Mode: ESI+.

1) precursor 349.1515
70.0654 15 C4H8N+
72.0810 15 C4H10N+
74.0603 10 C3H8NO+
80.0496 17 C5H6N+
84.0809 16 C5H10N+
86.0965 50 C5H12N+
109.0762 37 C6H9N2+
120.0811 14 C8H10N+
121.0763 13 C7H9N2+
122.0603 14 C7H8NO+
134.0602 11 C8H8NO+
148.0607 19 C5H10NO4+
173.1288 91 C8H17N2O2+
174.1320 13
182.0928 18 C8H12N3O2+
201.1240 42 C9H17N2O3+
259.1554 19 C14H19N4O+ (C2H2O4 lost)
303.1454 100 C15H19N4O3+ (CH2O2 lost)
304.1493 21
331.1404 53 C16H19N4O4+ (H2O lost)
333.1440 34
349.1539 19 C16H21N4O5+ precursor
Interpretation: Tentative composition C16H21N4O5+. It comes off at 0.5 min.

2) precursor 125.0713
56.9652 1
66.0342 4 C4H4N+ (C2H5NO lost)
70.0654 1
79.0545 1
80.0496 3 C5H6N+ (CH3NO lost)
81.0337 1 C5H5O+ (CH4N2 lost)
82.0527 1
84.0445 1 C4H6NO+ (C2H3N lost)
84.0809 1
84.9598 21
95.0604 3 C5H7N2+ (CH2O lost)
96.0682 13
97.0649 1
97.0762 1 C5H9N2+ (CO lost)
98.0601 2 C5H8NO+ (HCN lost)
102.9704 3
107.0605 1 C6H7N2+ (H2O lost)
108.0445 3 C6H6NO+ (NH3 lost)
108.0683 2
109.0285 1
110.0238 1
125.0712 100 C6H9N2O+ precursor
Interpretation: Likely formula C6H8N2O ([M+H]+, ion C6H9N2O+). It comes off at 0.5 min.

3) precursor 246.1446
72.0811 16 C4H10N+
83.0493 10 C5H7O+
84.0446 13 C4H6NO+
86.0965 35 C5H12N+
87.0441 10 C4H7O2+
100.0758 54 C5H10NO+
101.0598 29 C5H9O2+
104.0530 16
104.0707 12 C4H10NO2+
116.0708 30 C5H10NO2+
118.0864 35 C5H12NO2+
121.0650 27 C8H9O+
141.1025 14 C7H13N2O+
143.1182 35 C7H15N2O+
166.0865 22 C9H12NO2+ (CH8N2O2 lost)
184.0432 18
187.1082 11 C8H15N2O3+ (C2H5NO lost)
200.1286 13
212.0920 17
228.1232 10
230.0484 14
246.1441 100 C10H20N3O4+ precursor
Interpretation: Tentative composition C10H20N3O4+. It comes off at 0.5 min.

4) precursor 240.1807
55.0547 12 C4H7+
70.0655 14
84.0809 11
87.0442 8 C4H7O2+
89.0598 60 C4H9O2+
95.0492 16 C6H7O+
101.0598 21 C5H9O2+
122.0603 17
129.1026 7
133.0862 32
140.0346 7
140.0710 16
141.1026 16
176.1072 8
194.1181 10
195.1232 100 C8H19O5+ (C2H7N lost)
196.1263 9
206.0928 7
210.0876 9
222.1127 32
224.0908 12
225.1597 14
Interpretation: Tentative composition C10H26NO5+. It comes off at 0.6 min.
Possible structures for C10H22O5 [M+NH4]+ (probability): 3,6,9,12-Tetraoxatetradecan-1-ol, CCOCCOCCOCCOCCO, p=11%; none of these, p=89%

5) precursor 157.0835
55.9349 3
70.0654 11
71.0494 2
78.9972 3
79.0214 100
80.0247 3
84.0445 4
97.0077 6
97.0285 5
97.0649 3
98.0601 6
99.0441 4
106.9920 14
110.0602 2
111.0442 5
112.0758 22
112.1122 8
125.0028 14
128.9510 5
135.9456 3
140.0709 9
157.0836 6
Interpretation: Small ions: 112.0758 C6H10NO+, 111.0442 C6H7O2+, 98.0601 C5H8NO+. No confident formula. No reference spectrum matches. It comes off at 0.6 min.

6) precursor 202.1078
71.0494 8 C4H7O+
84.0808 8 C5H10N+
86.0601 11 C4H8NO+
86.0965 88 C5H12N+
88.0394 62 C3H6NO2+
99.0441 13 C5H7O2+
100.0758 7 C5H10NO+
112.0758 8 C6H10NO+ (C3H6O3 lost)
116.0343 8 C4H6NO3+ (C5H10O lost)
119.0164 9
132.1022 100 C6H14NO2+ (C3H2O2 lost)
138.0917 17 C8H12NO+ (CH2O2 + H2O lost)
142.0865 11 C7H12NO2+ (C2H4O2 lost)
144.1022 20 C7H14NO2+ (C2H2O2 lost)
156.0657 8 C7H10NO3+ (C2H6O lost)
156.1384 25
157.1336 18
166.0864 12 C9H12NO2+ (2 H2O lost)
174.0916 11
179.9909 10
184.0971 12 C9H14NO3+ (H2O lost)
202.1079 18 C9H16NO4+ precursor
Interpretation: Likely formula C9H15NO4 ([M+H]+, ion C9H16NO4+). Likely class: Carboxylic acids and derivatives. It comes off at 0.6 min.
Possible structures for C9H15NO4 [M+H]+ (probability): 4-(4-oxopentanoylamino)butanoic acid, CC(=O)CCC(=O)NCCCC(=O)O, p=11%; none of these, p=89%

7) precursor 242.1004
55.0548 6 C4H7+
70.0654 12 C4H8N+
84.0445 8 C4H6NO+
84.0809 7 C5H10N+
86.0965 13 C5H12N+
87.0442 6 C4H7O2+
100.1121 6 C6H14N+
101.0598 11 C5H9O2+
111.0442 7 C6H7O2+
112.0366 5 C3H7NNaO2+
132.1022 5 C6H14NO2+
142.0501 20 C6H8NO3+
153.0523 6 C6H10NaO3+ (C3H7NO2 lost)
178.0977 5
197.1289 8
206.0927 12
210.0875 5
224.0904 10 C9H15NNaO4+ (H2O lost)
224.1028 10
225.1228 8
225.1598 8
242.1006 100 C9H17NNaO5+ precursor
Interpretation: Tentatively pantothenic acid, CC(C)(CO)C(O)C(=O)NCCC(=O)O (C9H17NO5, [M+Na]+). This scan alone may not settle the call. It comes off at 0.6 min.
Possible structures for C9H17NO5 [M+Na]+ (probability): pantothenic acid, CC(C)(CO)C(O)C(=O)NCCC(=O)O, p=53%; none of these, p=47%

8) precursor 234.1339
56.0500 11 C3H6N+
74.0603 100 C3H8NO+
84.0809 14 C5H10N+
86.0965 20 C5H12N+
99.0440 12 C5H7O2+
100.0757 17 C5H10NO+
101.0597 18 C5H9O2+
112.0758 21 C6H10NO+
130.0865 14 C6H12NO2+
132.1022 25 C6H14NO2+
144.1021 11 C7H14NO2+ (C3H6O3 lost)
146.0273 63
156.1020 60 C8H14NO2+ (C2H6O3 lost)
172.0969 14 C8H14NO3+ (C2H6O2 lost)
174.1127 43 C8H16NO3+ (C2H4O2 lost)
181.0861 13 C10H13O3+ (2 H2O + NH3 lost)
192.0328 40
192.1233 25 C8H18NO4+ (C2H2O lost)
193.9304 34
211.9407 17
216.1231 69 C10H18NO4+ (H2O lost)
217.0976 14
Interpretation: Likely formula C10H19NO5 ([M+H]+, ion C10H20NO5+). It comes off at 0.6 min.

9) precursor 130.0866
55.0183 3
56.0500 12 C3H6N+ (C3H6O2 lost)
69.0702 3
70.0655 34 C4H8N+ (C2H4O2 lost)
71.0495 71 C4H7O+ (C2H5NO lost)
72.9374 8
74.0239 4 C2H4NO2+ (C4H8 lost)
84.0445 73 C4H6NO+ (C2H6O lost)
84.0809 28 C5H10N+ (CH2O2 lost)
85.0478 4
85.0649 5 C5H9O+ (CH3NO lost)
86.0965 50 C5H12N+ (CO2 lost)
87.0041 14
88.0757 3
97.0076 8
98.0601 100 C5H8NO+ (CH4O lost)
99.0441 4 C5H7O2+ (CH5N lost)
99.0635 5
107.9505 4
113.0598 8 C6H9O2+ (NH3 lost)
113.9639 16
130.0866 49 C6H12NO2+ precursor
Interpretation: Likely formula C6H11NO2 ([M+H]+, ion C6H12NO2+). It comes off at 0.6 min.

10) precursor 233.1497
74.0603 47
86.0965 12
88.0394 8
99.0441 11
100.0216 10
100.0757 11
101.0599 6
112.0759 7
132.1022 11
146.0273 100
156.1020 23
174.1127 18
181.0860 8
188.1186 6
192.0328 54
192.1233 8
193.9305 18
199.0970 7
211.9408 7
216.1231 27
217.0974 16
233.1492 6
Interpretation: Composition C10H21N2O4+; not identified further. This scan alone may not settle the call. Much of the strong signal is not assigned to this ion. It comes off at 0.6 min.

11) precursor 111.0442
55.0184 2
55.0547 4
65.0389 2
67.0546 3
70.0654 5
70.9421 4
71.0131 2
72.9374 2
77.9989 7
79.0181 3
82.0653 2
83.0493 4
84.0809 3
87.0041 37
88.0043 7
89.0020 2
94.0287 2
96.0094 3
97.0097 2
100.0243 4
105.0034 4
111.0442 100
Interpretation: Mass differences fit CO to 83.0493. Small ions: 83.0493 C5H7O+, 79.0181 C5H3O+, 67.0546 C5H7+, 55.0547 C4H7+. No confident formula. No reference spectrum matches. It comes off at 0.7 min.

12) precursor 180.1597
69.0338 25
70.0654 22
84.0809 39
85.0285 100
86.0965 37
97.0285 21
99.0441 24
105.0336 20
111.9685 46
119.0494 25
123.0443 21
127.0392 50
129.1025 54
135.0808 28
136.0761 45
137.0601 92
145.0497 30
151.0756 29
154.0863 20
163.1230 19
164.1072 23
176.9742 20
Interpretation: No confident formula. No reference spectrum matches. It comes off at 0.7 min.

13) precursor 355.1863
55.0547 3 C4H7+
70.0654 5 C4H8N+
72.0810 2 C4H10N+
83.0493 2 C5H7O+
84.0809 5 C5H10N+
86.0965 3 C5H12N+
101.0598 5 C5H9O2+
116.0707 4 C5H10NO2+
129.1024 15 C6H13N2O+
136.0762 1 C8H10NO+
137.0713 4 C7H9N2O+
155.0817 6 C7H11N2O2+
164.0708 4 C9H10NO2+
170.0813 2 C8H12NO3+
181.0974 2 C9H13N2O2+
182.0818 4 C9H12NO3+
224.0775 2
237.1233 2 C12H17N2O3+
242.1863 2
255.1340 15 C12H19N2O4+
256.1376 2
355.1863 100 C17H27N2O6+ precursor
Interpretation: Tentative composition C17H27N2O6+. This scan alone may not settle the call. It comes off at 0.7 min.

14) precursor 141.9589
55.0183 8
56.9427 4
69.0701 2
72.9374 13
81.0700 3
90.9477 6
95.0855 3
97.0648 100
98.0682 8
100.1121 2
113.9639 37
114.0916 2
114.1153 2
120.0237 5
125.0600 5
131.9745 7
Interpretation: Likely iron adduct ion: FeC3H4NO2+. It comes off at 0.7 min.

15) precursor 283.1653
55.0547 4 C4H7+
70.0655 1 C4H8N+
81.0449 3 C4H5N2+
83.0493 1 C5H7O+
83.0605 10 C4H7N2+
84.0808 1 C5H10N+
87.0441 1 C4H7O2+
101.0598 6 C5H9O2+
107.0605 4 C6H7N2+
124.0872 4
125.0712 3 C6H9N2O+
141.0663 4 C6H9N2O2+
142.0978 5
183.1132 17 C9H15N2O2+
184.1166 1
237.0865 1
248.1760 4
265.1180 1
265.1544 1 C14H21N2O3+ (H2O lost)
266.1390 1 C14H20NO4+ (NH3 lost)
266.1864 14
283.1653 100 C14H23N2O4+ precursor
Interpretation: Tentative composition C14H23N2O4+. This scan alone may not settle the call. It comes off at 0.7 min.

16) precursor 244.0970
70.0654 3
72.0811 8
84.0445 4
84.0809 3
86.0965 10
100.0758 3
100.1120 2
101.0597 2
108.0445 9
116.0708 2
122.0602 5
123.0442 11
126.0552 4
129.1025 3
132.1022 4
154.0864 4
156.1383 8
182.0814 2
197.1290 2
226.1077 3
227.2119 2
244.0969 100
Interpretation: Composition C14H14NO3+; not identified further. This scan alone may not settle the call. It comes off at 0.7 min.

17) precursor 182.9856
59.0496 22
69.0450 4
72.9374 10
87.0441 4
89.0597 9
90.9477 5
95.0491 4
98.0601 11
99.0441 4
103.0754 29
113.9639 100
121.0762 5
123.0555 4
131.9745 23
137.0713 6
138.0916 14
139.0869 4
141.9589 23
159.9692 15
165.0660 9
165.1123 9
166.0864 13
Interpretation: Likely iron adduct ion: FeC5H7N2O2+. This scan alone may not settle the call. It comes off at 0.7 min.

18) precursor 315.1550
70.0654 22 C4H8N+
72.0810 10 C4H10N+
75.0556 7 C2H7N2O+
84.0809 15 C5H10N+
86.0601 8 C4H8NO+
86.0965 24 C5H12N+
101.0598 14 C5H9O2+
116.0708 22 C5H10NO2+
118.0864 7 C5H12NO2+
125.0236 8 C6H5O3+
129.1024 10 C6H13N2O+
149.0598 22 C9H9O2+
173.1286 13 C8H17N2O2+
185.0925 9 C8H13N2O3+
186.0879 10
196.1217 14 C10H16N2O2+•
225.1234 21 C11H17N2O3+ (C3H6O3 lost)
268.1418 8 C13H20N2O4+•
286.1524 47 C13H22N2O5+•
297.1427 12
298.1284 7 C14H20NO6+ (NH3 lost)
315.1542 100 C14H23N2O6+ precursor
Interpretation: Tentative composition C14H23N2O6+. This scan alone may not settle the call. It comes off at 0.7 min.

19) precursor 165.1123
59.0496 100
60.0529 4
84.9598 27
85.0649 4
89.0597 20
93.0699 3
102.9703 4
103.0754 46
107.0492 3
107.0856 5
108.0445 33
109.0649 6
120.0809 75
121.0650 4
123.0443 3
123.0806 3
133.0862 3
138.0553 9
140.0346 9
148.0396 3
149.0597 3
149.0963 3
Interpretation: Small ions: 120.0809 C8H10N+, 103.0754 C5H11O2+, 89.0597 C4H9O2+, 59.0496 C3H7O+. Possible markers: 120.0809 (phenylalanine immonium), 89.0597 (polyethylene glycol unit). No confident formula. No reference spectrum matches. It comes off at 0.7 min.

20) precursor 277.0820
86.0965 2
116.0708 4
136.0760 3
156.1020 8
202.1079 4
231.0765 100 C12H11N2O3+ (CH2O2 lost)
232.0801 13
277.0819 56 C13H13N2O5+ precursor
Interpretation: Tentative composition C13H13N2O5+. This scan alone may not settle the call. It comes off at 0.8 min.

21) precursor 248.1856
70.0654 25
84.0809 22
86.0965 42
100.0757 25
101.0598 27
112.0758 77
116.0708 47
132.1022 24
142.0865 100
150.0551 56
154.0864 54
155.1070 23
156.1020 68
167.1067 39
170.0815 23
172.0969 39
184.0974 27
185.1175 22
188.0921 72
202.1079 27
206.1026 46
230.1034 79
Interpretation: Tentative composition C12H26NO4+. This scan alone may not settle the call. It comes off at 0.8 min.

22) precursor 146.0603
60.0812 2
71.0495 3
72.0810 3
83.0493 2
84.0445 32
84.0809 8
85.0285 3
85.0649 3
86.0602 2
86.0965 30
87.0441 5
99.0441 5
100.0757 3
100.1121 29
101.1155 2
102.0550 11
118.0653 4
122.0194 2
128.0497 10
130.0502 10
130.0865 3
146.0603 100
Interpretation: Tentative composition C9H8NO+. This scan alone may not settle the call. It comes off at 0.8 min.
